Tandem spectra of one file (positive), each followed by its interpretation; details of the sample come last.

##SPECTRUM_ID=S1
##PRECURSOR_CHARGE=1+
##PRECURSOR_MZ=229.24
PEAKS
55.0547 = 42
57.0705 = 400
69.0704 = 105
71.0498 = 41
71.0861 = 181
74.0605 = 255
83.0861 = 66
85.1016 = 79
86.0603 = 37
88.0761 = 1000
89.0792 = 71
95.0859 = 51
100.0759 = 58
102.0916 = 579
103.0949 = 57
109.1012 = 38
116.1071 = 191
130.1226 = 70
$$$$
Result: Unassigned. Observed at 378 s.

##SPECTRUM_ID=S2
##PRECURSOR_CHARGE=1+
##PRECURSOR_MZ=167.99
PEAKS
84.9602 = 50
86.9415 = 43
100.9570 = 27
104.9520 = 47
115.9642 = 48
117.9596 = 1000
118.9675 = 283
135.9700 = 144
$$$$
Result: Reads as inorganic or metal-containing ion. Observed at 384 s.

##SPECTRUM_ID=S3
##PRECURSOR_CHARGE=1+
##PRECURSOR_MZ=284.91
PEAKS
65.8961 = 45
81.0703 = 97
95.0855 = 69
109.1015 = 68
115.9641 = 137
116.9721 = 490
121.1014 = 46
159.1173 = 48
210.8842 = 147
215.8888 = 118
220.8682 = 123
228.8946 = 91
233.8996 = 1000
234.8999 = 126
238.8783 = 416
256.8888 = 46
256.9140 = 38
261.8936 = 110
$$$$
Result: Reads as inorganic or metal-containing ion. Observed at 377 s.

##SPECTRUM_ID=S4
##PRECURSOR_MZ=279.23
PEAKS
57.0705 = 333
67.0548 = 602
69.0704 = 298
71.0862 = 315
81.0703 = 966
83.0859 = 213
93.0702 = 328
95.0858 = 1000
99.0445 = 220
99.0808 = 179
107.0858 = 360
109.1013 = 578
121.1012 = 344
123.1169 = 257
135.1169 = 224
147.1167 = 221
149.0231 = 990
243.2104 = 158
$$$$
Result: Small ions: 147.1167 C11H15+, 123.1169 C9H15+, 109.1013 C8H13+, 99.0808 C6H11O+, 83.0859 C6H11+, 69.0704 C5H9+, 67.0548 C5H7+, 57.0705 C4H9+. Observed at 376 s.

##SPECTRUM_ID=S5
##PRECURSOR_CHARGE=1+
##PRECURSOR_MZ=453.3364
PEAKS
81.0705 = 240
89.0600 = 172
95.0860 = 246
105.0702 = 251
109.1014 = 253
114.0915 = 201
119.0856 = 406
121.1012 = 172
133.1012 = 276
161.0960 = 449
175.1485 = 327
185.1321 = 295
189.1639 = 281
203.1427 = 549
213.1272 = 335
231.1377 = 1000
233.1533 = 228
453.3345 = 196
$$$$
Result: Small ions: 161.0960 C11H13O+, 119.0856 C9H11+, 114.0915 C6H12NO+, 109.1014 C8H13+, 105.0702 C8H9+, 95.0860 C7H11+, 89.0600 C4H9O2+. Commonly read as 89.0600 (polyethylene glycol unit), though other structures fit. Observed at 381 s.

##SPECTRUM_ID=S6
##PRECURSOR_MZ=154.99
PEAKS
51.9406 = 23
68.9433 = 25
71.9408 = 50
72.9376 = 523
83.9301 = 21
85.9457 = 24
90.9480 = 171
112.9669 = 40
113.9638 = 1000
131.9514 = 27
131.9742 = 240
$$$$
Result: Reads as inorganic or metal-containing ion. Observed at 378 s.

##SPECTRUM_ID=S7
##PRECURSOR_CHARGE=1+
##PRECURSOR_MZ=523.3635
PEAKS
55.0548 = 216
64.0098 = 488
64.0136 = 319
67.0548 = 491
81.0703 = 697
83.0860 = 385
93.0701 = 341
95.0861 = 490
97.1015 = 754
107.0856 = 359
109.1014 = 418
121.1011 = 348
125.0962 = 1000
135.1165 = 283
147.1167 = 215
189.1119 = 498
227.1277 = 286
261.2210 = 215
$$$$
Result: Small ions: 147.1167 C11H15+, 125.0962 C8H13O+, 109.1014 C8H13+, 107.0856 C8H11+, 97.1015 C7H13+, 95.0861 C7H11+, 93.0701 C7H9+, 83.0860 C6H11+, 81.0703 C6H9+, 67.0548 C5H7+. Observed at 381 s.

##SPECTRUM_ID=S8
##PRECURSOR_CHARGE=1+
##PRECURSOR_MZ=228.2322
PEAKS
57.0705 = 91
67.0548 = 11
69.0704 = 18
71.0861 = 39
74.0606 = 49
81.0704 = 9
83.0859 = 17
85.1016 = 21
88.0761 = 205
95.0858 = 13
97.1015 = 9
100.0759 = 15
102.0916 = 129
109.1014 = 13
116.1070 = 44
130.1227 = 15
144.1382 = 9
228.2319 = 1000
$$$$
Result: Small ions: 130.1227 C7H16NO+, 116.1070 C6H14NO+, 102.0916 C5H12NO+, 100.0759 C5H10NO+, 88.0761 C4H10NO+, 85.1016 C6H13+, 83.0859 C6H11+, 74.0606 C3H8NO+, 71.0861 C5H11+, 69.0704 C5H9+. Observed at 378 s.

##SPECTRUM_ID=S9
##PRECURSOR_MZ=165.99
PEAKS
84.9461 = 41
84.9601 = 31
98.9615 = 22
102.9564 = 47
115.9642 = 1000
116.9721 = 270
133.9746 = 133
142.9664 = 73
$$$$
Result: Reads as inorganic or metal-containing ion. Observed at 374 s.

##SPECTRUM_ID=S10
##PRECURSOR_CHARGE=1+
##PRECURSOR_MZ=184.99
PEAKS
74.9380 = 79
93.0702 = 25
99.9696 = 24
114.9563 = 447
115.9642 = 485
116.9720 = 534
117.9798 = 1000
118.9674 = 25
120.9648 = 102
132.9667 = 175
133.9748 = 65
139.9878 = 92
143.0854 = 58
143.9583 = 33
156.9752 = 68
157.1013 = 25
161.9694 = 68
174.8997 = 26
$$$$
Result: Reads as inorganic or metal-containing ion. Observed at 372 s.

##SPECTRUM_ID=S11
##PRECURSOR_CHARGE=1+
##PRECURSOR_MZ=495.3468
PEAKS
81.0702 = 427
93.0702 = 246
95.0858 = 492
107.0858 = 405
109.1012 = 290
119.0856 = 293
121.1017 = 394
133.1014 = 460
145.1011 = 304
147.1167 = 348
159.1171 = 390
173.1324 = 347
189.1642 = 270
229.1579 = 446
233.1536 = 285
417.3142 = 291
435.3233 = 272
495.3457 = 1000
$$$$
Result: Small ions: 173.1324 C13H17+, 159.1171 C12H15+, 147.1167 C11H15+, 145.1011 C11H13+, 119.0856 C9H11+, 109.1012 C8H13+, 107.0858 C8H11+, 95.0858 C7H11+, 93.0702 C7H9+, 81.0702 C6H9+. Observed at 372 s.

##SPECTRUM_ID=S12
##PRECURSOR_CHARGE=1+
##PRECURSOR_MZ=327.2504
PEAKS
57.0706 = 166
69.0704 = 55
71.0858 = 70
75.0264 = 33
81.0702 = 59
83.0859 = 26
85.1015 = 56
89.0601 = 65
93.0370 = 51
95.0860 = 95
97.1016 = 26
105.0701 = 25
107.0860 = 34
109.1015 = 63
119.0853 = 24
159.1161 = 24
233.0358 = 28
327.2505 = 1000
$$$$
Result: Small ions: 119.0853 C9H11+, 109.1015 C8H13+, 107.0860 C8H11+, 105.0701 C8H9+, 97.1016 C7H13+, 95.0860 C7H11+, 89.0601 C4H9O2+, 85.1015 C6H13+, 83.0859 C6H11+, 81.0702 C6H9+, 71.0858 C5H11+, 69.0704 C5H9+. Commonly read as 89.0601 (polyethylene glycol unit), though other structures fit. Observed at 380 s.

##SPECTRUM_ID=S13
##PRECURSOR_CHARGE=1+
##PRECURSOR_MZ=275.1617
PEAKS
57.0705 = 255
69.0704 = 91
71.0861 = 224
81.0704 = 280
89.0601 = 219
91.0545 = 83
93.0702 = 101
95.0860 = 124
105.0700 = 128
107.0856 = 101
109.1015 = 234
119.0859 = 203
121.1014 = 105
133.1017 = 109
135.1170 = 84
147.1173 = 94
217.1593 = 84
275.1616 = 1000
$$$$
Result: Small ions: 147.1173 C11H15+, 119.0859 C9H11+, 109.1015 C8H13+, 107.0856 C8H11+, 105.0700 C8H9+, 95.0860 C7H11+, 93.0702 C7H9+, 91.0545 C7H7+, 89.0601 C4H9O2+, 81.0704 C6H9+, 71.0861 C5H11+, 69.0704 C5H9+, 57.0705 C4H9+. Commonly read as 91.0545 (benzyl or tropylium), 89.0601 (polyethylene glycol unit), though other structures fit. Observed at 378 s.

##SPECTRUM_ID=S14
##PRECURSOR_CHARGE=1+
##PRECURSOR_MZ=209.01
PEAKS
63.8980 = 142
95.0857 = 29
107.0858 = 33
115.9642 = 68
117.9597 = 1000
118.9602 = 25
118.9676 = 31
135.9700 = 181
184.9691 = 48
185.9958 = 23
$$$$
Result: Reads as inorganic or metal-containing ion. Observed at 372 s.

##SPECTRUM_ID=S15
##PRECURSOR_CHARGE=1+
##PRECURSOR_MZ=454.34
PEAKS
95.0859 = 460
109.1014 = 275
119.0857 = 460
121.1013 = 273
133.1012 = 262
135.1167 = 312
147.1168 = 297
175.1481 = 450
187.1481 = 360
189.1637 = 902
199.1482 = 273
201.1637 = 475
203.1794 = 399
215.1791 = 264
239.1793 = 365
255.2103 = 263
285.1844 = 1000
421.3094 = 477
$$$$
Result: Ion formula probably C30H45O3+. What was isolated is the M+1 isotope of that ion. Observed at 386 s.

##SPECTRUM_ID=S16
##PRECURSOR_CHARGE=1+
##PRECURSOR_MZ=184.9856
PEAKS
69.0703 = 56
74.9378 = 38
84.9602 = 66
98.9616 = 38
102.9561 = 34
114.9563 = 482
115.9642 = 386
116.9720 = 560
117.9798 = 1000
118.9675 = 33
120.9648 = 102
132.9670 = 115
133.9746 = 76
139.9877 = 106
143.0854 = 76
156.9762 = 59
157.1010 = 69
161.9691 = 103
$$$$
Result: Reads as inorganic or metal-containing ion. Observed at 376 s.

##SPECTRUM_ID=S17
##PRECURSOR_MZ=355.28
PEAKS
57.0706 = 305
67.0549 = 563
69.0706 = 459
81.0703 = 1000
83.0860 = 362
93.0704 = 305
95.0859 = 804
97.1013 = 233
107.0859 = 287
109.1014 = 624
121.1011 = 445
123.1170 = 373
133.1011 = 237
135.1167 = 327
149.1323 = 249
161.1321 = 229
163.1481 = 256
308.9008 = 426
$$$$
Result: Small ions: 149.1323 C11H17+, 123.1170 C9H15+, 109.1014 C8H13+, 107.0859 C8H11+, 97.1013 C7H13+, 95.0859 C7H11+, 93.0704 C7H9+, 83.0860 C6H11+, 81.0703 C6H9+. Observed at 370 s.

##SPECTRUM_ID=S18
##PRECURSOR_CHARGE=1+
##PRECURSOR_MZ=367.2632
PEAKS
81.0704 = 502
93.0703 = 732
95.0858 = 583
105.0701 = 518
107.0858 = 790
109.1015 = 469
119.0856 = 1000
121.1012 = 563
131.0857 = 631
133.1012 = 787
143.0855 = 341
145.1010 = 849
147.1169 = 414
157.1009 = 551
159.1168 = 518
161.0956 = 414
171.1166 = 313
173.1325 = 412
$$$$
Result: Small ions: 173.1325 C13H17+, 159.1168 C12H15+, 147.1169 C11H15+, 145.1010 C11H13+, 143.0855 C11H11+, 131.0857 C10H11+, 119.0856 C9H11+, 109.1015 C8H13+, 107.0858 C8H11+, 105.0701 C8H9+, 95.0858 C7H11+, 93.0703 C7H9+, 81.0704 C6H9+. Observed at 382 s.

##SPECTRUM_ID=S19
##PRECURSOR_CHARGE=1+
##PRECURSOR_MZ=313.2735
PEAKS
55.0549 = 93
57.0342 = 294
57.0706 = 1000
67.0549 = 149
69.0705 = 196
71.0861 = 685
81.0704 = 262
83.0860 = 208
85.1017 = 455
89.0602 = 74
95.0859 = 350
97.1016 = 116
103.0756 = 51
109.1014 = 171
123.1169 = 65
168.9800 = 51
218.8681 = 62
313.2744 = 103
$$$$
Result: Small ions: 123.1169 C9H15+, 109.1014 C8H13+, 103.0756 C5H11O2+, 97.1016 C7H13+, 95.0859 C7H11+, 89.0602 C4H9O2+, 85.1017 C6H13+, 83.0860 C6H11+, 81.0704 C6H9+, 71.0861 C5H11+. Observed at 391 s.

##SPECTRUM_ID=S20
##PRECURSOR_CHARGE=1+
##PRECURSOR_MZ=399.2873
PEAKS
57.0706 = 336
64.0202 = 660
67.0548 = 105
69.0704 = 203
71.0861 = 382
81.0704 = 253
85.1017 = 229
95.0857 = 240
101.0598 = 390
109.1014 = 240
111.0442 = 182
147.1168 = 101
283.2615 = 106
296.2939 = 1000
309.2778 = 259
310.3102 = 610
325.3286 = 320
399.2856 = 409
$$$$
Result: Small ions: 147.1168 C11H15+, 111.0442 C6H7O2+, 109.1014 C8H13+, 101.0598 C5H9O2+, 95.0857 C7H11+, 85.1017 C6H13+, 81.0704 C6H9+, 71.0861 C5H11+, 69.0704 C5H9+, 67.0548 C5H7+. Observed at 372 s.

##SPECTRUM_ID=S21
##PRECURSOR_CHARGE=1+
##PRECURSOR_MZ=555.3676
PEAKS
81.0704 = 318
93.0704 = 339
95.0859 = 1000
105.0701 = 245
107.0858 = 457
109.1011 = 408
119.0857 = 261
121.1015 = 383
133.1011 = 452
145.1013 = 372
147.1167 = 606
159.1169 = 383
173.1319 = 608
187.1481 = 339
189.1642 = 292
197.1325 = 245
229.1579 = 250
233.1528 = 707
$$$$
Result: Small ions: 159.1169 C12H15+, 147.1167 C11H15+, 145.1013 C11H13+, 119.0857 C9H11+, 109.1011 C8H13+, 107.0858 C8H11+, 105.0701 C8H9+, 95.0859 C7H11+, 93.0704 C7H9+, 81.0704 C6H9+. Observed at 371 s.

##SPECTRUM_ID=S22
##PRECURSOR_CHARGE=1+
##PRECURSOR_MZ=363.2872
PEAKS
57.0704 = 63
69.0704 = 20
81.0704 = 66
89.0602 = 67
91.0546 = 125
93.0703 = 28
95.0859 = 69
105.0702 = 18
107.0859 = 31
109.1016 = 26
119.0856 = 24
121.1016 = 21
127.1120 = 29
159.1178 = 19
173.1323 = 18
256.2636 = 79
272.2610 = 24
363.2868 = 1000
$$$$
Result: Small ions: 173.1323 C13H17+, 127.1120 C8H15O+, 119.0856 C9H11+, 109.1016 C8H13+, 107.0859 C8H11+, 105.0702 C8H9+, 95.0859 C7H11+, 93.0703 C7H9+, 91.0546 C7H7+, 89.0602 C4H9O2+, 81.0704 C6H9+, 69.0704 C5H9+, 57.0704 C4H9+. Commonly read as 91.0546 (benzyl or tropylium), 89.0602 (polyethylene glycol unit), though other structures fit. Observed at 387 s.

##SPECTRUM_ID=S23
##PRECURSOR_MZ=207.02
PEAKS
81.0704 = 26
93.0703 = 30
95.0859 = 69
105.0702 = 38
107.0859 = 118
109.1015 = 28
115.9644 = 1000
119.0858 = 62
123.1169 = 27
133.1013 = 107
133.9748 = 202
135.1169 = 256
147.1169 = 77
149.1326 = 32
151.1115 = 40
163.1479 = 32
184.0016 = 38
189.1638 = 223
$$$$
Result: No annotation. Observed at 387 s.

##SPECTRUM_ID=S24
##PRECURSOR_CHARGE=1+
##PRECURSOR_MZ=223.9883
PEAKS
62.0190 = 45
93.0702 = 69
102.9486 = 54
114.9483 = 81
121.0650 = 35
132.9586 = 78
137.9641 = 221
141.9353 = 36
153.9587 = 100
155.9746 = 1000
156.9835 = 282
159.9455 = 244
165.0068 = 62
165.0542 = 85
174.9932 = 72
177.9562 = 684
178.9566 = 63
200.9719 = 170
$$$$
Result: Reads as inorganic or metal-containing ion. Observed at 389 s.

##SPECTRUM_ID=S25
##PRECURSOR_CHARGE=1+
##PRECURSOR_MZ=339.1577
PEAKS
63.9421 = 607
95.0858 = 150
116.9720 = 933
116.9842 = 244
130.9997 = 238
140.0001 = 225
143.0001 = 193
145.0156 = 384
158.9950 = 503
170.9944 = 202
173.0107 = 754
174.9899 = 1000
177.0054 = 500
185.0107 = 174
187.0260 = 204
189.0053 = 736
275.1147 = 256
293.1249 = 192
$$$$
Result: Small ions: 95.0858 C7H11+. Observed at 374 s.

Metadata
Sample origin: Euphorbiaceae
Instrument: Q-Exactive Plus
Preparation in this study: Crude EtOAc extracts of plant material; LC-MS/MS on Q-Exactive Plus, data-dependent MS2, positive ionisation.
Study design: Crude ethyl acetate extracts of many endemic New Caledonian Euphorbiaceae plant specimens were profiled by untargeted LC-MS/MS for biodiversity and natural product discovery. Each run is a different specimen extract.
Extract: ethyl acetate
Method: Q-Exactive Plus, ddMS2, positive mode
Material: plant crude extract
Setting: New Caledonia
Study: New Caledonian Euphorbiaceae part2
MassIVE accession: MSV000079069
